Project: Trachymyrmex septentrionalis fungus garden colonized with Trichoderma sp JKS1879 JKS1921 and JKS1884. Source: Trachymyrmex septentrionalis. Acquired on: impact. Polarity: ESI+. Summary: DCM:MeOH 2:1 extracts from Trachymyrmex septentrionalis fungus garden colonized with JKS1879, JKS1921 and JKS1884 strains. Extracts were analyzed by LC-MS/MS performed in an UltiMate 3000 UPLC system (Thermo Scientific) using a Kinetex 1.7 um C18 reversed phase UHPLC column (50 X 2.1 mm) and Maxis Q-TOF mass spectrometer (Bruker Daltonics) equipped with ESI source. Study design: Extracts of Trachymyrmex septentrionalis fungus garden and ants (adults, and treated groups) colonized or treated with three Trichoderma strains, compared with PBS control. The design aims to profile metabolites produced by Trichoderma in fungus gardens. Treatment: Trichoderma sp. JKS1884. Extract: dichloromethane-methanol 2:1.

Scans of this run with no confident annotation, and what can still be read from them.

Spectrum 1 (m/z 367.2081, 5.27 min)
main peaks (>25%): [207.100 [C10H16NaO3+]]
other peaks (<25%): [170.119,191.106,205.122 [C11H18NaO2+],208.104,221.116 [C11H18NaO3+],224.130,242.140,246.123,279.119,333.203]
-> Tentatively the lipid FA 18:2;O4 (C18H32O6, [M+Na]+).

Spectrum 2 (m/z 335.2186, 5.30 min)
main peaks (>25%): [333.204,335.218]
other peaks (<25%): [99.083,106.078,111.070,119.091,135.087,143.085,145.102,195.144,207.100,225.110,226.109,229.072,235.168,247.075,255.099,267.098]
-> Ion formula probably C18H32NaO4+.

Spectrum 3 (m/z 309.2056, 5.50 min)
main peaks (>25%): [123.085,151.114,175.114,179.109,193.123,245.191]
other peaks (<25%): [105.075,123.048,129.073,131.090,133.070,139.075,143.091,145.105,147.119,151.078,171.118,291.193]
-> Ion formula C18H29O4+; adduct and structure open. This scan alone may not settle the call. Much of the strong signal is not assigned to this ion.

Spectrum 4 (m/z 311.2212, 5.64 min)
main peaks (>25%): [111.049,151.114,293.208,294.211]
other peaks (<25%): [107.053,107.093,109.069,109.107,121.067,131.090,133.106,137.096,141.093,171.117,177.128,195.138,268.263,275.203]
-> Likely formula C18H30O4 ([M+H]+, ion C18H31O4+).

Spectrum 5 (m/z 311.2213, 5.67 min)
main peaks (>25%): [293.211 [C18H29O3+ loss of H2O],294.214]
other peaks (<25%): [95.089,107.067,109.068,111.049,121.070,135.122,143.089,149.097 [C10H13O+],173.120,175.117,177.132,245.191 [C17H25O+ loss of CH6O3],268.263,275.196,295.220,296.330]
-> Likely formula C18H30O4 ([M+H]+, ion C18H31O4+).

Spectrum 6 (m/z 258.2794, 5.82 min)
main peaks (>25%): [240.269 [C16H34N+ loss of H2O],258.279 [C16H36NO+ (precursor)]]
other peaks (<25%): [128.149,136.110,143.086,145.028,147.124,161.099,166.064,167.076,182.074,187.123,187.144,202.129,241.271,245.112]
-> Ion formula probably C16H36NO+.
Candidates for C16H35NO [M+H]+, with the chance of each: 16-aminohexadecan-1-ol, NCCCCCCCCCCCCCCCCO, p=0.16; 1-aminohexadecan-2-ol, CCCCCCCCCCCCCCC(O)CN, p=0.05; something else, p=0.79

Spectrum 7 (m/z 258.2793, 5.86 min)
main peaks (>25%): [240.269 [C16H34N+ loss of H2O],258.279 [C16H36NO+ (precursor)]]
other peaks (<25%): [114.136,131.090,134.069,147.095,154.080,157.103,163.149,167.077,170.077,173.134,197.099,200.053,241.272,256.255]
-> Ion formula probably C16H36NO+.
Candidates for C16H35NO [M+H]+, with the chance of each: 1-aminohexadecan-2-ol, CCCCCCCCCCCCCCC(O)CN, p=0.06; 14-(dimethylamino)tetradecan-2-ol, CC(O)CCCCCCCCCCCCN(C)C, p=0.06; something else, p=0.88

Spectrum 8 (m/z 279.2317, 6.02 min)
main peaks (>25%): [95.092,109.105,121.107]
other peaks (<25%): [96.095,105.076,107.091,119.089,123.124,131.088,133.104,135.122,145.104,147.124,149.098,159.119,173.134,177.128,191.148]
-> Ion formula probably C18H31O2+. This scan alone may not settle the call. Much of the strong signal is not assigned to this ion.

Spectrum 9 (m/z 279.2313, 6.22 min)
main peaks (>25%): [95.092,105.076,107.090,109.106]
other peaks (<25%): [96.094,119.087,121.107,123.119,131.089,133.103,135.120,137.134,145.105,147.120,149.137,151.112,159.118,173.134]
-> Ion formula C18H31O2+; adduct and structure open. This scan alone may not settle the call. Much of the strong signal is not assigned to this ion.

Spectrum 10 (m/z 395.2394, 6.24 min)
main peaks (>25%): [235.132 [C12H20NaO3+]]
other peaks (<25%): [135.120,154.122,171.121,173.138,193.123 [C12H17O2+],229.085,233.148,236.134,247.127,249.152,261.145,277.209,289.138,299.205,307.149,351.179 [C17H28NaO6+ loss of C3H8],361.237]
-> Ion formula probably C20H36NaO6+.

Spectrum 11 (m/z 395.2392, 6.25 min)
main peaks (>25%): [235.132 [C12H20NaO3+]]
other peaks (<25%): [131.089,195.105,199.064,207.102,224.125,233.150,234.162,236.133,247.130,249.146 [C13H22NaO3+],250.151,261.145,270.173,361.234]
-> Ion formula probably C20H36NaO6+.

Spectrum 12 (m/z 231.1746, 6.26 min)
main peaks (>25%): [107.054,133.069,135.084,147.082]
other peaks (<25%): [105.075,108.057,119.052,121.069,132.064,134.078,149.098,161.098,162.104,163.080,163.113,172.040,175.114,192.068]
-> Ion formula probably C16H23O+. This scan alone may not settle the call. Much of the strong signal is not assigned to this ion.

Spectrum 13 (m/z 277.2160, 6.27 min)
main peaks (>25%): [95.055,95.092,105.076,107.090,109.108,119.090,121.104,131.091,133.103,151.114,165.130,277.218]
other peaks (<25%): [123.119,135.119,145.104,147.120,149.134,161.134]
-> Ion formula C18H29O2+; adduct and structure open. This scan alone may not settle the call. Much of the strong signal is not assigned to this ion.

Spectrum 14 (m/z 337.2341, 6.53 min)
main peaks (>25%): [207.101 [C10H16NaO3+],296.258]
other peaks (<25%): [95.092,105.075,109.106,121.103 [C9H13+],123.122,135.120,140.148,142.163,151.111 [C8H16NaO+],154.124,166.164,182.163,208.103,232.106,278.246,297.260]
-> Tentatively Dibutyl sebacate, CCCCOC(=O)CCCCCCCCC(=O)OCCCC (C18H34O4, [M+Na]+). Class: Fatty Acyls.
Candidates for C18H34O4 [M+Na]+, with the chance of each: Dibutyl sebacate, CCCCOC(=O)CCCCCCCCC(=O)OCCCC, p=0.58; something else, p=0.42

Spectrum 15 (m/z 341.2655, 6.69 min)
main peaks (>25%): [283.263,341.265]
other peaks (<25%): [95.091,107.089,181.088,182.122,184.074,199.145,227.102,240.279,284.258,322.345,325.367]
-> Ranked ion formulas (unconfirmed): C20H37O4+ (42% of fragment height).

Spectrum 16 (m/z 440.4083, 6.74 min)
main peaks (>25%): [283.263 [C18H35O2+],284.266,340.321 [C21H42NO2+]]
other peaks (<25%): [102.098,107.093,119.093,143.090,149.127,157.105,181.102,187.111,189.090,197.133,261.114,300.288,301.291,341.317,438.439]
-> Likely formula C27H53NO3 ([M+H]+, ion C27H54NO3+). This scan alone may not settle the call.
Candidates for C27H53NO3 [M+H]+, with the chance of each: CCCCCCCCCCCCCCCC(=O)OCCN1C(C)(C)CC(O)CC1(C)C (in silico), p=0.18; something else, p=0.82

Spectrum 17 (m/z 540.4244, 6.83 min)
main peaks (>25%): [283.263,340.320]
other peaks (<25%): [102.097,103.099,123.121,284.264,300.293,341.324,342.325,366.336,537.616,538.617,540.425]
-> Ion formula C31H58NO6+; adduct and structure open. This scan alone may not settle the call.

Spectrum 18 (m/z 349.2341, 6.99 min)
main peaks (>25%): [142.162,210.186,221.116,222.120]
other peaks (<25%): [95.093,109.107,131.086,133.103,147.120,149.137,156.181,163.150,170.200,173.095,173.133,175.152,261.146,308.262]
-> Ion formula probably C19H34NaO4+. This scan alone may not settle the call. Much of the strong signal is not assigned to this ion.

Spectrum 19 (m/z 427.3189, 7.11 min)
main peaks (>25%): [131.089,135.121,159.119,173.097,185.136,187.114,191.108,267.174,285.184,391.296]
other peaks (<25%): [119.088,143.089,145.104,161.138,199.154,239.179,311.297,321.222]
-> By mass alone: 159.119 C12H15+.

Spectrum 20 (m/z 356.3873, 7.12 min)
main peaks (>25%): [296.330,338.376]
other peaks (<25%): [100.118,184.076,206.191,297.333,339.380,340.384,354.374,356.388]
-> Ion formula C23H50NO+; adduct and structure open. This scan alone may not settle the call.

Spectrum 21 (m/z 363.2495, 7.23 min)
main peaks (>25%): [235.132 [C12H20NaO3+]]
other peaks (<25%): [107.091,108.088,123.043,165.092,165.132,184.073,208.177,222.149,235.096,236.136,250.172,259.199,275.160,276.233,322.271,361.352,363.248]
-> Ion formula probably C20H36NaO4+.

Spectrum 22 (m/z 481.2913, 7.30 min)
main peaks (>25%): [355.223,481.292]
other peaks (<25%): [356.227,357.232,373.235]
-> Ion formula probably C28H42NaO5+. This scan alone may not settle the call.

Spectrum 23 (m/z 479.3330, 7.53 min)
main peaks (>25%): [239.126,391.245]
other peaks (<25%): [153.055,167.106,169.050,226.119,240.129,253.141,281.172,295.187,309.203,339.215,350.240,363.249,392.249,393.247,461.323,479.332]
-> Ranked ion formulas (unconfirmed): C23H47N2O8+ (79% of fragment height).

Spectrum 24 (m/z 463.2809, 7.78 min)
main peaks (>25%): [355.224 [C21H32NaO3+],463.282 [C28H40NaO4+ (precursor)]]
other peaks (<25%): [121.108,356.227,357.226,373.232,461.321]
-> Likely formula C28H40O4 ([M+Na]+, ion C28H40NaO4+). This scan alone may not settle the call.
Candidates for C28H40O4 [M+Na]+, with the chance of each: Jiangxienone, CC(C)C(C)C=CC(C)C1CCC2C(=CC(=O)OC3(C)CCC=CC3=O)C(=O)CCC21C, p=0.33; CC(C)C(C)CCC(C)C1C=CC2C(=CC(=O)OC3(C)CCC=CC3=O)C(=O)CCC21C (in silico), p=0.04; something else, p=0.63

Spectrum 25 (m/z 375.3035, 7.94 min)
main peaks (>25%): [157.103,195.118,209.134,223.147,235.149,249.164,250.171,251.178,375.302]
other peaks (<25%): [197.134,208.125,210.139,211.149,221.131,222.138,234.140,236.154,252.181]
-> By mass alone: 157.103 C12H13+. Ranked ion formulas (unconfirmed): C20H43N2O2S+ (81% of fragment height).
